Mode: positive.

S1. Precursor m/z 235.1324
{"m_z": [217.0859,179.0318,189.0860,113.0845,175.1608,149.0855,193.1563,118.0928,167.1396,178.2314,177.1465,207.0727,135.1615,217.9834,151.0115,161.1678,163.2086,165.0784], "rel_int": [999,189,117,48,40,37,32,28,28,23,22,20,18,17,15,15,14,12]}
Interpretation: Ion formula C14H19O3+; adduct and structure open. This scan alone may not settle the call. Some main peaks are unassigned, so the spectrum may be mixed. Observed at 9.4 min.

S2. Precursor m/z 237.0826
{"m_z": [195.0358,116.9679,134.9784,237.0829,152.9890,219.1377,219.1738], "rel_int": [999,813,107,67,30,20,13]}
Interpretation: Probably not a sample metabolite as such: calcium adduct ion, CaC8H21O3S+. Observed at 9.4 min.

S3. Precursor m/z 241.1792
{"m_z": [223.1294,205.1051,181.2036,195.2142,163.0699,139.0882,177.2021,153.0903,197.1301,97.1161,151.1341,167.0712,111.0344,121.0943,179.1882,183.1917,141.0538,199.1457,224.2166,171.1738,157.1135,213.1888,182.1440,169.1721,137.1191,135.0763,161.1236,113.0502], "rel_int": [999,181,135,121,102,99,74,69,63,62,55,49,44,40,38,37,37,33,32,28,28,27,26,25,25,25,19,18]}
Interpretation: Ion formula C14H25O3+; adduct and structure open. This scan alone may not settle the call. Some main peaks are unassigned, so the spectrum may be mixed. Observed at 10.0 min.

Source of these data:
Organism or sample type: Homo sapiens
Instrument: LTQ Orbitrap Velos
Treatment: icMERS-CoV infection
Time: 0 h
Material: primary human airway epithelial cells
Method: lipidomics, positive mode, LTQ Orbitrap Velos, HSS T3 column
Extract: MPLEx chloroform/methanol, organic phase
Data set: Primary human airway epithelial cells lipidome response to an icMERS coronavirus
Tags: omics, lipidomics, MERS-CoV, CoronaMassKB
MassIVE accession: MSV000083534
